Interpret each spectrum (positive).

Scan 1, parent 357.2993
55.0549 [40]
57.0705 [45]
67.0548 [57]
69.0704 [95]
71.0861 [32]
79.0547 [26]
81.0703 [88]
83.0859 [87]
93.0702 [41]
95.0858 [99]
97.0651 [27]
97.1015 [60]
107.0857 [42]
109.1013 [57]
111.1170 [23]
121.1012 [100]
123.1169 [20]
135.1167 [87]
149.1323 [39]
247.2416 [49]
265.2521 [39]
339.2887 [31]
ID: Tentatively the lipid MG 18:1 (C21H40O4, [M+H]+). Retention time: 5.8 min.
Assigned peaks: 265.2521: C18H33O+ (loss of C3H8O3); 247.2416: C18H31+; 149.1323: C11H17+; 135.1167: C10H15+; 123.1169: C9H15+; 121.1012: C9H13+; 111.1170: C8H15+; 109.1013: C8H13+; 107.0857: C8H11+; 97.1015: C7H13+; 97.0651: C6H9O+; 95.0858: C7H11+; 93.0702: C7H9+; 83.0859: C6H11+; 81.0703: C6H9+; 79.0547: C6H7+; 71.0861: C5H11+; 69.0704: C5H9+; 67.0548: C5H7+; 57.0705: C4H9+; 55.0549: C4H7+

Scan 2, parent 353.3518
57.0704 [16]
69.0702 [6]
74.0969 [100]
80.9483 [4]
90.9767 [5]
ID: Ranked ion formulas (unconfirmed): C22H45N2O+, score 0.72. Top candidate: [M+H]+ of C22H44N2O. If C22H45N2O+: peaks explained: 74.0969 C4H12N+, 69.0702 C5H9+, 57.0704 C4H9+. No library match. Retention time: 5.8 min.

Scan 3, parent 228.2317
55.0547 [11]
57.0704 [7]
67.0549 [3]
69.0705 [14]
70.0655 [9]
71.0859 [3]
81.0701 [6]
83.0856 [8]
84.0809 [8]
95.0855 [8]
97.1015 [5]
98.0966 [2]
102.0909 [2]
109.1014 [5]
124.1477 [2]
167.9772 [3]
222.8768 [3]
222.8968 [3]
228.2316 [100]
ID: Ion C14H30NO+, likely [M+H]+ of C14H29NO; structure open. Retention time: 5.8 min.
Assigned peaks: 228.2316: precursor; 109.1014: C8H13+; 102.0909: C5H12NO+; 98.0966: C6H12N+; 97.1015: C7H13+; 95.0855: C7H11+; 84.0809: C5H10N+; 83.0856: C6H11+; 81.0701: C6H9+; 71.0859: C5H11+; 70.0655: C4H8N+; 69.0705: C5H9+; 67.0549: C5H7+; 57.0704: C4H9+; 55.0547: C4H7+

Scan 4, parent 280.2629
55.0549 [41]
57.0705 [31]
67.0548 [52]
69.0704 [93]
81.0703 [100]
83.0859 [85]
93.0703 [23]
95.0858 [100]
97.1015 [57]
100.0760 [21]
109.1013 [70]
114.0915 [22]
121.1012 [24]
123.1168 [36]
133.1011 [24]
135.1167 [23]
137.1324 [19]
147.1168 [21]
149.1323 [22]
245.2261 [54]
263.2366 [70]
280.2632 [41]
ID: Tentatively the lipid FA 18:2 amide (C18H33NO, [M+H]+). Retention time: 5.9 min.
Assigned peaks: 280.2632: precursor; 263.2366: C18H31O+ (loss of NH3); 245.2261: C18H29+ (loss of H2O + NH3); 149.1323: C11H17+; 147.1168: C11H15+; 137.1324: C10H17+; 135.1167: C10H15+; 133.1011: C10H13+; 123.1168: C9H15+; 121.1012: C9H13+; 114.0915: C6H12NO+; 109.1013: C8H13+; 100.0760: C5H10NO+; 97.1015: C7H13+; 95.0858: C7H11+; 93.0703: C7H9+; 83.0859: C6H11+; 81.0703: C6H9+; 69.0704: C5H9+; 67.0548: C5H7+; 57.0705: C4H9+; 55.0549: C4H7+

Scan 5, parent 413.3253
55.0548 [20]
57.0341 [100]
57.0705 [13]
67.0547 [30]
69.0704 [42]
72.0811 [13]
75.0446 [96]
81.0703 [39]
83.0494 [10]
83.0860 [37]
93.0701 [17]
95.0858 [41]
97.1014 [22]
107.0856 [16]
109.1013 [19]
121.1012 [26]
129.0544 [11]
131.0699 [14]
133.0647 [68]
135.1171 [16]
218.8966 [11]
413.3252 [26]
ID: The ion is C24H45O5+. Retention time: 5.9 min.
Assigned peaks: 413.3252: precursor; 135.1171: C10H15+; 133.0647: C9H9O+; 131.0699: C6H11O3+; 129.0544: C6H9O3+; 121.1012: C9H13+; 109.1013: C8H13+; 107.0856: C8H11+; 97.1014: C7H13+; 95.0858: C7H11+; 93.0701: C7H9+; 83.0860: C6H11+; 83.0494: C5H7O+; 81.0703: C6H9+; 75.0446: C3H7O2+; 69.0704: C5H9+; 67.0547: C5H7+; 57.0705: C4H9+; 57.0341: C3H5O+; 55.0548: C4H7+

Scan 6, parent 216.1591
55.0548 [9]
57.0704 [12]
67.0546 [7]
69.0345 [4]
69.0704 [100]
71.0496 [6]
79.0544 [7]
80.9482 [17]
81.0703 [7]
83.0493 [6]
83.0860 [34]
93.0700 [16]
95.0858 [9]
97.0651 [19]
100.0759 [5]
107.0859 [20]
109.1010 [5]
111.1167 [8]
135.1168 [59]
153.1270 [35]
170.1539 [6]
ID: Ion C11H22NO3+, likely [M+NH4]+ of C11H18O3; structure open. Retention time: 5.9 min.
Assigned peaks: 170.1539: C10H20NO+ (loss of CH2O2); 153.1270: C10H17O+ (loss of CH5NO2); 135.1168: C10H15+ (loss of CH7NO3); 111.1167: C8H15+; 109.1010: C8H13+; 107.0859: C8H11+; 97.0651: C6H9O+; 95.0858: C7H11+; 93.0700: C7H9+; 83.0860: C6H11+; 83.0493: C5H7O+; 81.0703: C6H9+; 79.0544: C6H7+; 71.0496: C4H7O+; 69.0704: C5H9+; 67.0546: C5H7+; 57.0704: C4H9+; 55.0548: C4H7+

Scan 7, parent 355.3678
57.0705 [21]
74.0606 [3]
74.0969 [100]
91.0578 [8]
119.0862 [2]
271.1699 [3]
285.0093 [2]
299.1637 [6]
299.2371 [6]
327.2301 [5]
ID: Tentative composition C22H47N2O+. This ion alone may not settle the call. Retention time: 6.0 min.
Assigned peaks: 74.0969: C4H12N+; 57.0705: C4H9+

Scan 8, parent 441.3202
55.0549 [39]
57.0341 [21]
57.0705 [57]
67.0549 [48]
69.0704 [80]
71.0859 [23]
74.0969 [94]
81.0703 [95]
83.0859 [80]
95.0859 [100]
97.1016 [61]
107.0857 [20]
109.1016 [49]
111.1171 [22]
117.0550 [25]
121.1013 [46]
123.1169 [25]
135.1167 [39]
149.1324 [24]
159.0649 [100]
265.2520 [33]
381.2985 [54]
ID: Ion C25H45O6+, likely [M+H]+ of C25H44O6; structure open. Retention time: 6.0 min.
Assigned peaks: 265.2520: C18H33O+; 159.0649: C7H11O4+; 149.1324: C11H17+; 135.1167: C10H15+; 123.1169: C9H15+; 121.1013: C9H13+; 117.0550: C5H9O3+; 111.1171: C8H15+; 109.1016: C8H13+; 107.0857: C8H11+; 97.1016: C7H13+; 95.0859: C7H11+; 83.0859: C6H11+; 81.0703: C6H9+; 71.0859: C5H11+; 69.0704: C5H9+; 67.0549: C5H7+; 57.0705: C4H9+; 57.0341: C3H5O+; 55.0549: C4H7+

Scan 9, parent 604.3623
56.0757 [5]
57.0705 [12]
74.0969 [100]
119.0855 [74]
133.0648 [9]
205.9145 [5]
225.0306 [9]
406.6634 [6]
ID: Fragments with one fitting formula: 119.0855 C9H11+, 74.0969 C4H12N+. Ranked ion formulas (unconfirmed): C37H50NO6+, score 0.49. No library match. Retention time: 6.0 min.

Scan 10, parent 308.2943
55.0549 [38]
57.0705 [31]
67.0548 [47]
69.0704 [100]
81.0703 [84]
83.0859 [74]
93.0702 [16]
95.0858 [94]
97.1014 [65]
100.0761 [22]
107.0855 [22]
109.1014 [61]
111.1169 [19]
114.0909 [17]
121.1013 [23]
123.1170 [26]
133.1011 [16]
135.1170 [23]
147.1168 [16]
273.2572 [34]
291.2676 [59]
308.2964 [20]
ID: Tentatively the lipid FA 20:2 amide (C20H37NO, [M+H]+). Retention time: 6.0 min.
Assigned peaks: 308.2964: precursor; 273.2572: C20H33+ (loss of H2O + NH3); 147.1168: C11H15+; 135.1170: C10H15+; 133.1011: C10H13+; 123.1170: C9H15+; 121.1013: C9H13+; 114.0909: C6H12NO+; 111.1169: C8H15+; 109.1014: C8H13+; 107.0855: C8H11+; 100.0761: C5H10NO+; 97.1014: C7H13+; 95.0858: C7H11+; 93.0702: C7H9+; 83.0859: C6H11+; 81.0703: C6H9+; 69.0704: C5H9+; 67.0548: C5H7+; 57.0705: C4H9+; 55.0549: C4H7+

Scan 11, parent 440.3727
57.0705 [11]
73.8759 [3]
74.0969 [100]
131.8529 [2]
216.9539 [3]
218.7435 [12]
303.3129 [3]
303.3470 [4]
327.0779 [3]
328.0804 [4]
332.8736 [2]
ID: Tentative composition C26H50NO4+. A better scan would help confirm this. Retention time: 6.0 min.
Assigned peaks: 74.0969: C4H12N+; 57.0705: C4H9+

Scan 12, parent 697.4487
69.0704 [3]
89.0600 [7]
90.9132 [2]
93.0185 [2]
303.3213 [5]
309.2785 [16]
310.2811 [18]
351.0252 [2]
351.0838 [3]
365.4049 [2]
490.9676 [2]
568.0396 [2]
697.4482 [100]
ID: Fragments with one fitting formula: 89.0600 C4H9O2+, 69.0704 C5H9+. Often a marker: 89.0600 (polyethylene glycol unit); isomers are possible. Formula: undetermined. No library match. Retention time: 6.0 min.

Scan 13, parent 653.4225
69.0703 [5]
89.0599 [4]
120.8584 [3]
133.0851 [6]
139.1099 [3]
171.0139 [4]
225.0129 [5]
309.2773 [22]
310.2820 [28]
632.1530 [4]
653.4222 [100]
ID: Fragments with one fitting formula: 89.0599 C4H9O2+, 69.0703 C5H9+. Formula: undetermined. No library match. Retention time: 6.1 min.

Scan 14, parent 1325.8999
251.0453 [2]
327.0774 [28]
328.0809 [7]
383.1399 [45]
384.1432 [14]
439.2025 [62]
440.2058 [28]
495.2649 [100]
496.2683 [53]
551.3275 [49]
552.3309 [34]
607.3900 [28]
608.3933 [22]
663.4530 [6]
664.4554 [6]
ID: The ion is C84H127O8P2+. This ion alone may not settle the call. Retention time: 6.1 min.

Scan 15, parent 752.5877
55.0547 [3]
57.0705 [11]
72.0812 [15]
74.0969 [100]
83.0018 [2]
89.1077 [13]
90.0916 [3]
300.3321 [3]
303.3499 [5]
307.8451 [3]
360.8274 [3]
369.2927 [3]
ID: Fragments with one fitting formula: 89.1077 C4H13N2+, 74.0969 C4H12N+, 72.0812 C4H10N+. Formula: undetermined. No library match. Retention time: 6.1 min.

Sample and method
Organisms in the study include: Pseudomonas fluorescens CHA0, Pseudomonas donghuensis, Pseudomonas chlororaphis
Instrument: Q Exactive HF
Preparation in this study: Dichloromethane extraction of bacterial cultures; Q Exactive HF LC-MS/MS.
Extract: dichloromethane
Data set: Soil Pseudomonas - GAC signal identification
Tags: pseudomonas, two component system, biocontrol, antifungal
